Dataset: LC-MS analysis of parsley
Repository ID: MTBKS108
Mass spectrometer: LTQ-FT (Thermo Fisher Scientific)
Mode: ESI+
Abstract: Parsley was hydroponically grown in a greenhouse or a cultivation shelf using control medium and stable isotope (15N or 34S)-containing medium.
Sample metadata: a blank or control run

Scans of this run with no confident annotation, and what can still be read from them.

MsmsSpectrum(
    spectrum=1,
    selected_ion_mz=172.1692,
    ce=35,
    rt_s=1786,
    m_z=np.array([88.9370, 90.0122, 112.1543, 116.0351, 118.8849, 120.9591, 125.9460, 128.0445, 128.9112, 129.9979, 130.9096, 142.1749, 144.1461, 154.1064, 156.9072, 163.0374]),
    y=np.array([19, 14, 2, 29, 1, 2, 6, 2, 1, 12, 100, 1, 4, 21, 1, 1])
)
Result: Best ion formula, uncertain: C10H22NO+. Some main peaks are unassigned, so the spectrum may be mixed.

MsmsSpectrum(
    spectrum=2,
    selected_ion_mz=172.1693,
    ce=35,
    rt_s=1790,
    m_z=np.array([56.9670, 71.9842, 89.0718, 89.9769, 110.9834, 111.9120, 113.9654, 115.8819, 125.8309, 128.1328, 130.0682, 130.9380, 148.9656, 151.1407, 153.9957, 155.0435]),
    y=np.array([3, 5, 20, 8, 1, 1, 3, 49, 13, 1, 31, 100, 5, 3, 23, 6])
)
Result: Best ion formula, uncertain: C10H22NO+. Some main peaks are unassigned, so the spectrum may be mixed. The spectrum may be mixed.

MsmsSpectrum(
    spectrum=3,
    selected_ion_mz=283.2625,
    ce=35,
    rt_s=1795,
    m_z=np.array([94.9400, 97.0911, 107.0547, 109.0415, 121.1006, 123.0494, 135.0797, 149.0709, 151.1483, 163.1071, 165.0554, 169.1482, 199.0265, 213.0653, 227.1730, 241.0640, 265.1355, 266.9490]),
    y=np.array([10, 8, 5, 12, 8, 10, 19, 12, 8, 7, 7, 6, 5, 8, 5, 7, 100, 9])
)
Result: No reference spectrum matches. No confident formula.

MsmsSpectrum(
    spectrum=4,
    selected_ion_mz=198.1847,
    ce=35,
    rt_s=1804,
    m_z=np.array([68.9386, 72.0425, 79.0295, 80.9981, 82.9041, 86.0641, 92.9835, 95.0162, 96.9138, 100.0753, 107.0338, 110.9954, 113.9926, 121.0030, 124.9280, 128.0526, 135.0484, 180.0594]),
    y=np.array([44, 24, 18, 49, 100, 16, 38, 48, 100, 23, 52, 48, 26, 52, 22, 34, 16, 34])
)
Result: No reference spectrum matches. No confident formula.

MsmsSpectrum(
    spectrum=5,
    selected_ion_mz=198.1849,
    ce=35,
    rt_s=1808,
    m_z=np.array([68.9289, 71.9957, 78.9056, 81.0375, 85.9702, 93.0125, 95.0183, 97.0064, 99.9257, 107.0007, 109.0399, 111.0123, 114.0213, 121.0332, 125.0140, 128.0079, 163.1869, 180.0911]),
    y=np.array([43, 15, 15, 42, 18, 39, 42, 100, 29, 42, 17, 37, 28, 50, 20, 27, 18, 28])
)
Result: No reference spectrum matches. No confident formula.

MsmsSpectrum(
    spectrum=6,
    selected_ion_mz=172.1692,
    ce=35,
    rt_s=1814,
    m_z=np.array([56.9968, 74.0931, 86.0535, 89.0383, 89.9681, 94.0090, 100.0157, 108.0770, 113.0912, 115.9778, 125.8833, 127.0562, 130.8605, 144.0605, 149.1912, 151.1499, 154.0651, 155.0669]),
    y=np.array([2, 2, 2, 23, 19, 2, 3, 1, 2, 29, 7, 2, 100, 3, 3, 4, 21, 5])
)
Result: Best ion formula, uncertain: C10H22NO+. This scan alone may not settle the call. Some main peaks are unassigned, so the spectrum may be mixed. The spectrum may be mixed.

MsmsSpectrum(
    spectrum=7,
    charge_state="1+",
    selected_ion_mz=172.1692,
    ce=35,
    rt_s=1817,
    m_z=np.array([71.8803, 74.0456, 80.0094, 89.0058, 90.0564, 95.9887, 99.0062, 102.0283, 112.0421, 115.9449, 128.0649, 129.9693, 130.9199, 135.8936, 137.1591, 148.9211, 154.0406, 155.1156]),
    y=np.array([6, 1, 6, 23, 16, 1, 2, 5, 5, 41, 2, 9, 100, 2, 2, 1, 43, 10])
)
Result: Best ion formula, uncertain: C10H22NO+. Some main peaks are unassigned, so the spectrum may be mixed.

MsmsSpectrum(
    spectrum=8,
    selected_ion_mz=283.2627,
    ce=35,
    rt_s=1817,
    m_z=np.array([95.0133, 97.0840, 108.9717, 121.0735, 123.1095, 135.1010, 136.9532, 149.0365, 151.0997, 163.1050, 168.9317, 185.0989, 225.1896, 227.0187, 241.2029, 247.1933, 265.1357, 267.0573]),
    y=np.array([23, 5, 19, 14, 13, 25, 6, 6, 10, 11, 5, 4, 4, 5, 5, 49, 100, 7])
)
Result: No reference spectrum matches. No confident formula.

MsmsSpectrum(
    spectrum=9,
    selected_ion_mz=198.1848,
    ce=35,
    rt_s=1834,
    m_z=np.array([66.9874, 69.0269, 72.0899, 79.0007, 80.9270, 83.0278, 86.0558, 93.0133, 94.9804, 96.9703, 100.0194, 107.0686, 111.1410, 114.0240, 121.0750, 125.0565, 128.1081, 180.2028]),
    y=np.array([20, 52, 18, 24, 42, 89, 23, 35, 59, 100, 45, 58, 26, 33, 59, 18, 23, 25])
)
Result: Best ion formula, uncertain: C12H24NO+. Some main peaks are unassigned, so the spectrum may be mixed.

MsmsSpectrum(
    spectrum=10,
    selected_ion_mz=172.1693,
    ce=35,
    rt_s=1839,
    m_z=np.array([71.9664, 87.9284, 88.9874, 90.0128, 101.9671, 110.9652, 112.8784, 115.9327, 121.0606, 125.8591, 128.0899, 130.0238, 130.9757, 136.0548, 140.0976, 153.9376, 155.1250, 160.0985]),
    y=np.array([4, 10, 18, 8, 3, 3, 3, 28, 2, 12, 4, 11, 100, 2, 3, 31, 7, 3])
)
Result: Best ion formula, uncertain: C10H22NO+. Some main peaks are unassigned, so the spectrum may be mixed.

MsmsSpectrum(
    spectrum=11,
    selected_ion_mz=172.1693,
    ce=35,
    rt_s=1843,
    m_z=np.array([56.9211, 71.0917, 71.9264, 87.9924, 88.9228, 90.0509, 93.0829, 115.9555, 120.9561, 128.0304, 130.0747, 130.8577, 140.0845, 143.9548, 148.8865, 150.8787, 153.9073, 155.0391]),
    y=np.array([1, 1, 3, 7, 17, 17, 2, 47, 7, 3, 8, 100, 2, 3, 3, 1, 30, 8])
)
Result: Best ion formula, uncertain: C10H22NO+. Some main peaks are unassigned, so the spectrum may be mixed.

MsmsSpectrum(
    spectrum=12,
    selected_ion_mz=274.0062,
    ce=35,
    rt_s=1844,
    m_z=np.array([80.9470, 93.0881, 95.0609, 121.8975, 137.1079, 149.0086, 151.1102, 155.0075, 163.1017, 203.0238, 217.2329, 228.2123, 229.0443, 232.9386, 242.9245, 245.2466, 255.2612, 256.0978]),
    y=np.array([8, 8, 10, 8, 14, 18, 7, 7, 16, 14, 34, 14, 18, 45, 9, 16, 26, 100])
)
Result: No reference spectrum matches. No confident formula.

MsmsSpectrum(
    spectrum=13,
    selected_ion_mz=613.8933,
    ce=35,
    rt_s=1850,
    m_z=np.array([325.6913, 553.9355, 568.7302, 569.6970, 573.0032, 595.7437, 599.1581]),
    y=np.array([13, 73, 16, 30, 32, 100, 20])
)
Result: Likely inorganic or metal-containing ion. The spectrum may be mixed.

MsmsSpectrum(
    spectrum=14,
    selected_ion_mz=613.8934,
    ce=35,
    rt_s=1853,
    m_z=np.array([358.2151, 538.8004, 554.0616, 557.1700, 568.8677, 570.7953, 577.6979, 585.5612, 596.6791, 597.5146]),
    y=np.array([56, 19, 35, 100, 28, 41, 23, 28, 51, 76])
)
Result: Likely inorganic or metal-containing ion. The spectrum may be mixed.

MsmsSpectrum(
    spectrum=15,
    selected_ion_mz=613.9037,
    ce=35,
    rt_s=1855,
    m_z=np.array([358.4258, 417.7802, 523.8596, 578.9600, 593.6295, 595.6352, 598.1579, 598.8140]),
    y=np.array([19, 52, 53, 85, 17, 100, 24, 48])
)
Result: Likely inorganic or metal-containing ion.

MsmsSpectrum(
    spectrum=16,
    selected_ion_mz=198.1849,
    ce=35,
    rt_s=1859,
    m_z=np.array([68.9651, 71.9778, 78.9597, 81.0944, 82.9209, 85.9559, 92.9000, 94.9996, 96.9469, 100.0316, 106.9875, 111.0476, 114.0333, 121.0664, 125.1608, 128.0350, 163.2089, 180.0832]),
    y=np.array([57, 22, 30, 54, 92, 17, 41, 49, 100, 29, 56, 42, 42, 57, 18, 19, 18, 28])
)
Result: Best ion formula, uncertain: C12H24NO+. Some main peaks are unassigned, so the spectrum may be mixed.

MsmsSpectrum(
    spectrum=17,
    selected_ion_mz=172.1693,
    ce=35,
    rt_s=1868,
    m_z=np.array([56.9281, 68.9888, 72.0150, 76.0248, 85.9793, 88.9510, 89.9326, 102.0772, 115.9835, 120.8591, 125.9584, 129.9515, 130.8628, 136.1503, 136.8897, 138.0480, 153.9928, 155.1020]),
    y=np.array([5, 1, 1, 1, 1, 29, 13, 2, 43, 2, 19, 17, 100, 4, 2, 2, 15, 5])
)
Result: Best ion formula, uncertain: C10H22NO+. Some main peaks are unassigned, so the spectrum may be mixed. The spectrum may be mixed.

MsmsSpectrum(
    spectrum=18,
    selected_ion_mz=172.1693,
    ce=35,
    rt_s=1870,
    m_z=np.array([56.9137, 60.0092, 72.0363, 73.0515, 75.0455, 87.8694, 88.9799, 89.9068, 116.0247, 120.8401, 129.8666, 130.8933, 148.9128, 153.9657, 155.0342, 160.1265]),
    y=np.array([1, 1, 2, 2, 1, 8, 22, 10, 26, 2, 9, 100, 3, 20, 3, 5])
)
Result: Best ion formula, uncertain: C10H22NO+. Some main peaks are unassigned, so the spectrum may be mixed.

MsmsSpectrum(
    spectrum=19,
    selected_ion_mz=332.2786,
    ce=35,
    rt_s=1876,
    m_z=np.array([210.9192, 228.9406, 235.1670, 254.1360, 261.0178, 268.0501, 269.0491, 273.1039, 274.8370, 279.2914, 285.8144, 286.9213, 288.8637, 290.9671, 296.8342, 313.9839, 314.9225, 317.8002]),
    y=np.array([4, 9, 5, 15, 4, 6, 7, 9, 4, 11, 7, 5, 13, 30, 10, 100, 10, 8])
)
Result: Best ion formula, uncertain: C18H38NO4+. This scan alone may not settle the call. Some main peaks are unassigned, so the spectrum may be mixed.

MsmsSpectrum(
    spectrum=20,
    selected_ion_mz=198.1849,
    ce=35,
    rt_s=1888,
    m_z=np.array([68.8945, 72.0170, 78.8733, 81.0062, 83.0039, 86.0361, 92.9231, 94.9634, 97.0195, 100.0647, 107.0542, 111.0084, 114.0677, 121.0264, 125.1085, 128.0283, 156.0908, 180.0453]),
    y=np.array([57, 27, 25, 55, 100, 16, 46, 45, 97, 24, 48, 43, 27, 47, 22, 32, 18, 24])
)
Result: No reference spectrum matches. No confident formula. The spectrum may be mixed.

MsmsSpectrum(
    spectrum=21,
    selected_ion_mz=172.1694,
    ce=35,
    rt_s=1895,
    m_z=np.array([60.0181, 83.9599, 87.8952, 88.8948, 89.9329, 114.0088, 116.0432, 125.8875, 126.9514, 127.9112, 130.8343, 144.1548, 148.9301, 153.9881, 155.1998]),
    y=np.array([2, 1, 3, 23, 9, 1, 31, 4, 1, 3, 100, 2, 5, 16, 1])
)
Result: Best ion formula, uncertain: C10H22NO+. Some main peaks are unassigned, so the spectrum may be mixed.

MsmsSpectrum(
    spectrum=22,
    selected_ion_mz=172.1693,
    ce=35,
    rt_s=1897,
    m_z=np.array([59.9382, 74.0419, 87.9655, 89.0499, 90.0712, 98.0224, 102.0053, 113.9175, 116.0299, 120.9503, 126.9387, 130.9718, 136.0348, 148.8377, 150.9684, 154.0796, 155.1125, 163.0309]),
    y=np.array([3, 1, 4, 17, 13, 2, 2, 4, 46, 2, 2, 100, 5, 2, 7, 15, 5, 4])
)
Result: Best ion formula, uncertain: C10H22NO+. Some main peaks are unassigned, so the spectrum may be mixed.

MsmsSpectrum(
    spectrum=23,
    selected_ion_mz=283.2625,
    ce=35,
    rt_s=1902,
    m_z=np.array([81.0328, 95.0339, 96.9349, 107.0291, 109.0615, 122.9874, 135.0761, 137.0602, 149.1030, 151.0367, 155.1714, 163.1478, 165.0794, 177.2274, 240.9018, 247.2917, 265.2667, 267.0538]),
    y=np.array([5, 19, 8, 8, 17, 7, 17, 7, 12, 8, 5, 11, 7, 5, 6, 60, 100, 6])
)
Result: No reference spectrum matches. No confident formula.

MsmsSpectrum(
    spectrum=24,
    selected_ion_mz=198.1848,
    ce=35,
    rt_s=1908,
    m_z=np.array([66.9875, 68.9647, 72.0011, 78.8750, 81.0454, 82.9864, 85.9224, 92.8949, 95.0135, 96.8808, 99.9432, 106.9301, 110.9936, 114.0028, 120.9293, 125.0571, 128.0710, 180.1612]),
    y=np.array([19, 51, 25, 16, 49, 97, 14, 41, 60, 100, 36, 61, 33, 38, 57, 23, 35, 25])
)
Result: Best ion formula, uncertain: C12H24NO+. Some main peaks are unassigned, so the spectrum may be mixed.

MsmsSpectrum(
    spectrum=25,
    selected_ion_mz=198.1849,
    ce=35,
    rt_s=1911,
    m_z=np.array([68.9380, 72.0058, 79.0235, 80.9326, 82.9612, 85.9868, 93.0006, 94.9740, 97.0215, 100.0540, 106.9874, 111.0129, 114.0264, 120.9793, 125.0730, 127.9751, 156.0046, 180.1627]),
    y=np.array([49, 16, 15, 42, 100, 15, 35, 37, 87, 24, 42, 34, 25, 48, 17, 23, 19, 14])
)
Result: Best ion formula, uncertain: C12H24NO+. Some main peaks are unassigned, so the spectrum may be mixed. The spectrum may be mixed.
